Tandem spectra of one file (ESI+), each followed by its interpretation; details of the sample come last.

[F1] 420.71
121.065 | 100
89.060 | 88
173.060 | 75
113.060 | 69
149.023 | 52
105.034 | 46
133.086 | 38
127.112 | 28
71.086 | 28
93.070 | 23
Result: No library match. No confident formula. Small ions: 127.112 C8H15O+, 121.065 C8H9O+, 113.060 C6H9O2+, 89.060 C4H9O2+, 71.086 C5H11+. Commonly read as 89.060 (polyethylene glycol unit), though other structures fit. Retention 16.5 min.

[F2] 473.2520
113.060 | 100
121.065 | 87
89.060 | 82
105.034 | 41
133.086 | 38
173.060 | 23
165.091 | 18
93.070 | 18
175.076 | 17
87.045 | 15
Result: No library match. No confident formula. Small ions: 121.065 C8H9O+, 113.060 C6H9O2+, 93.070 C7H9+, 89.060 C4H9O2+, 87.045 C4H7O2+. Commonly read as 89.060 (polyethylene glycol unit), though other structures fit. Retention 16.5 min.

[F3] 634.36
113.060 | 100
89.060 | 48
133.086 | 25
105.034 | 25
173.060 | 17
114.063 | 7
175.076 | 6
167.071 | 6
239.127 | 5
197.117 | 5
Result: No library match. No confident formula. Small ions: 113.060 C6H9O2+, 89.060 C4H9O2+. Commonly read as 89.060 (polyethylene glycol unit), though other structures fit. Retention 16.5 min.

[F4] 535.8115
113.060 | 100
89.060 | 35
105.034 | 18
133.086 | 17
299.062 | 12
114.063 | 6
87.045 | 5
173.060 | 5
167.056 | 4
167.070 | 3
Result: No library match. No confident formula. Small ions: 113.060 C6H9O2+, 89.060 C4H9O2+, 87.045 C4H7O2+. Commonly read as 89.060 (polyethylene glycol unit), though other structures fit. Retention 16.5 min.

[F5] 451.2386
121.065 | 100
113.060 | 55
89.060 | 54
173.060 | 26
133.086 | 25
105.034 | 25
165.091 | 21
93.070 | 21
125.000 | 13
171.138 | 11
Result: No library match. No confident formula. Small ions: 121.065 C8H9O+, 113.060 C6H9O2+, 93.070 C7H9+, 89.060 C4H9O2+. Commonly read as 89.060 (polyethylene glycol unit), though other structures fit. Retention 16.6 min.

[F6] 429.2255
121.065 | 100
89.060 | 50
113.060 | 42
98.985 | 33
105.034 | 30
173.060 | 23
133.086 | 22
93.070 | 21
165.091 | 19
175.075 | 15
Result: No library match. No confident formula. Small ions: 121.065 C8H9O+, 113.060 C6H9O2+, 93.070 C7H9+, 89.060 C4H9O2+. Commonly read as 89.060 (polyethylene glycol unit), though other structures fit. Retention 16.6 min.

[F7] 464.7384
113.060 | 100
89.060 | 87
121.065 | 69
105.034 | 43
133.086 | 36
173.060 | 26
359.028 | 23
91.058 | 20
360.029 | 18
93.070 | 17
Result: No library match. No confident formula. Small ions: 121.065 C8H9O+, 113.060 C6H9O2+, 93.070 C7H9+, 89.060 C4H9O2+. Commonly read as 89.060 (polyethylene glycol unit), though other structures fit. Retention 16.6 min.

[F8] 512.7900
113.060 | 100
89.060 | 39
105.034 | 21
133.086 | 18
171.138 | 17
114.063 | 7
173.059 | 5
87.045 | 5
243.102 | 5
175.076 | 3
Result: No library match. No confident formula. Small ions: 113.060 C6H9O2+, 89.060 C4H9O2+, 87.045 C4H7O2+. Commonly read as 89.060 (polyethylene glycol unit), though other structures fit. Retention 16.6 min.

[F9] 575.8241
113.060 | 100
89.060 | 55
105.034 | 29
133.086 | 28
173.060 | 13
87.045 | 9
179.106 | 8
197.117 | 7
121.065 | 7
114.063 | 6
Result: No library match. No confident formula. Small ions: 121.065 C8H9O+, 113.060 C6H9O2+, 89.060 C4H9O2+, 87.045 C4H7O2+. Commonly read as 89.060 (polyethylene glycol unit), though other structures fit. Retention 16.6 min.

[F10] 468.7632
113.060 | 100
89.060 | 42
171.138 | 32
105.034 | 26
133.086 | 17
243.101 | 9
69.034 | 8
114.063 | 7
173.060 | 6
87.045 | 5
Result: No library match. No confident formula. Small ions: 113.060 C6H9O2+, 89.060 C4H9O2+, 87.045 C4H7O2+, 69.034 C4H5O+. Commonly read as 89.060 (polyethylene glycol unit), though other structures fit. Retention 16.6 min.

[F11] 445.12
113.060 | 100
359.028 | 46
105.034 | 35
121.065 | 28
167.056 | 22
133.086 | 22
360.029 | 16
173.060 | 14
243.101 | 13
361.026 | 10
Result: Likely siloxane background ion. A better scan would help confirm this. Retention 16.6 min.

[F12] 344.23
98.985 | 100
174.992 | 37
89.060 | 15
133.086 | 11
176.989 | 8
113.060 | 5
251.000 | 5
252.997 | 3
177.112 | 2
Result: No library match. No confident formula. Small ions: 113.060 C6H9O2+, 89.060 C4H9O2+. Retention 16.7 min.

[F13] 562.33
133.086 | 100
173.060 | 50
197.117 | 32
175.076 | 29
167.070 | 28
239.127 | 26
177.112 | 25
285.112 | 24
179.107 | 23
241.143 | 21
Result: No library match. No confident formula. Retention 16.7 min.

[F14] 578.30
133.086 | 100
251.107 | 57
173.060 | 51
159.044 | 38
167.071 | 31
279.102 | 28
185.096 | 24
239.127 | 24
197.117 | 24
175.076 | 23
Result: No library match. No confident formula. Retention 16.7 min.

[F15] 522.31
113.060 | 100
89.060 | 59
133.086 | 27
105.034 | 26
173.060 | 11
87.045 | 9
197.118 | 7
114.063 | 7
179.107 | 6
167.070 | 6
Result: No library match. No confident formula. Small ions: 113.060 C6H9O2+, 89.060 C4H9O2+, 87.045 C4H7O2+. Commonly read as 89.060 (polyethylene glycol unit), though other structures fit. Retention 16.7 min.

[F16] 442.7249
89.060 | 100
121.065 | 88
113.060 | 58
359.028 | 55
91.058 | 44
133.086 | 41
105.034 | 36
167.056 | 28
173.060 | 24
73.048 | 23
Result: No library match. No confident formula. Small ions: 121.065 C8H9O+, 113.060 C6H9O2+, 89.060 C4H9O2+. Commonly read as 89.060 (polyethylene glycol unit), though other structures fit. Retention 16.7 min.

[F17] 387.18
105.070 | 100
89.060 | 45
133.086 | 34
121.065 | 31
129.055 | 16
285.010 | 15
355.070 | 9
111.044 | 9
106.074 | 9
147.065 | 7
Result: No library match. No confident formula. Small ions: 129.055 C6H9O3+, 121.065 C8H9O+, 111.044 C6H7O2+, 105.070 C8H9+, 89.060 C4H9O2+. Commonly read as 89.060 (polyethylene glycol unit), though other structures fit. Retention 16.7 min.

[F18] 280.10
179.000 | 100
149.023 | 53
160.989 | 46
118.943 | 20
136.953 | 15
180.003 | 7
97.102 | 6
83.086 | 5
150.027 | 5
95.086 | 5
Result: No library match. No confident formula. Small ions: 97.102 C7H13+, 83.086 C6H11+. Retention 16.7 min.

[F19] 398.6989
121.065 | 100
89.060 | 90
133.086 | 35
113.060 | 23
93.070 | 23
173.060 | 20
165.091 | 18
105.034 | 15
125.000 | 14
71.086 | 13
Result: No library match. No confident formula. Small ions: 121.065 C8H9O+, 113.060 C6H9O2+, 93.070 C7H9+, 89.060 C4H9O2+, 71.086 C5H11+. Commonly read as 89.060 (polyethylene glycol unit), though other structures fit. Retention 16.8 min.

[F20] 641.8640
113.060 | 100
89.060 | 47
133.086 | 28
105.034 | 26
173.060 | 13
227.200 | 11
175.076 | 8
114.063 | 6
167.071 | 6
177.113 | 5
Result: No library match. No confident formula. Small ions: 113.060 C6H9O2+, 89.060 C4H9O2+. Commonly read as 89.060 (polyethylene glycol unit), though other structures fit. Retention 16.8 min.

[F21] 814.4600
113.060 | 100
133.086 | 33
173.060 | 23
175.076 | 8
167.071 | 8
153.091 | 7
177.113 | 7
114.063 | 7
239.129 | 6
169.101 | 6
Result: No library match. No confident formula. Small ions: 113.060 C6H9O2+. Retention 16.8 min.

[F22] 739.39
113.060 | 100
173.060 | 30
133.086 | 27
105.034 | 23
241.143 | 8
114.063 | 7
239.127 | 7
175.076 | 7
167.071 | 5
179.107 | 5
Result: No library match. No confident formula. Small ions: 113.060 C6H9O2+. Retention 16.8 min.

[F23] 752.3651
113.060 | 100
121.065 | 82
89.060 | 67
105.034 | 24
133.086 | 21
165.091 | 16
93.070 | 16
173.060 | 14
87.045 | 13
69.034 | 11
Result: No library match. No confident formula. Small ions: 121.065 C8H9O+, 113.060 C6H9O2+, 93.070 C7H9+, 89.060 C4H9O2+, 87.045 C4H7O2+. Commonly read as 89.060 (polyethylene glycol unit), though other structures fit. Retention 16.8 min.

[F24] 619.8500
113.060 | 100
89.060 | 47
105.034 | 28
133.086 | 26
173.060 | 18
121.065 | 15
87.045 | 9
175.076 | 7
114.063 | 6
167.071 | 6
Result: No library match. No confident formula. Small ions: 121.065 C8H9O+, 113.060 C6H9O2+, 89.060 C4H9O2+, 87.045 C4H7O2+. Commonly read as 89.060 (polyethylene glycol unit), though other structures fit. Retention 16.9 min.

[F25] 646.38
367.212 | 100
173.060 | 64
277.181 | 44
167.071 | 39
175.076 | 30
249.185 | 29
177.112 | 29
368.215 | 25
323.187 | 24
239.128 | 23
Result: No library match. No confident formula. Retention 16.9 min.

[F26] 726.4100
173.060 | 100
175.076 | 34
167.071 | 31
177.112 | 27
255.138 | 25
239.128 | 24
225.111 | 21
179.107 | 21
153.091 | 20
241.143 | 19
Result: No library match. No confident formula. Retention 16.9 min.

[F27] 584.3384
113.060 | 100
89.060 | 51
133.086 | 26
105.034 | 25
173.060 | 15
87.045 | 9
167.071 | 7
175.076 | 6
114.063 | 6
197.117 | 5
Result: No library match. No confident formula. Small ions: 113.060 C6H9O2+, 89.060 C4H9O2+, 87.045 C4H7O2+. Commonly read as 89.060 (polyethylene glycol unit), though other structures fit. Retention 16.9 min.

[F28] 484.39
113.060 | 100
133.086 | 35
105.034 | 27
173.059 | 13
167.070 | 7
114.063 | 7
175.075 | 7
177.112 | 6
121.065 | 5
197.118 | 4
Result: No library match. No confident formula. Small ions: 121.065 C8H9O+, 113.060 C6H9O2+. Retention 16.9 min.

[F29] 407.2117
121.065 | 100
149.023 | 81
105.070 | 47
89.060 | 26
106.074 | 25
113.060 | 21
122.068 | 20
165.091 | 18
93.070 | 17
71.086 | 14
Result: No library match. No confident formula. Small ions: 121.065 C8H9O+, 113.060 C6H9O2+, 105.070 C8H9+, 93.070 C7H9+, 89.060 C4H9O2+. Commonly read as 89.060 (polyethylene glycol unit), though other structures fit. Retention 16.9 min.

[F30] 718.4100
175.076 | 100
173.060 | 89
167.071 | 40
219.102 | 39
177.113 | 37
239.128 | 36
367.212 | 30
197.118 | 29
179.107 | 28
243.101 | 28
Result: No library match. No confident formula. Retention 16.9 min.

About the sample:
Source: Theonella swinhoei
MS platform: Q Exactive
Preparation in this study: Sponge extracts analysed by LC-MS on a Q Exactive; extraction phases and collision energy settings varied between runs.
Data set: Theonella swinhoei (white chemotype)
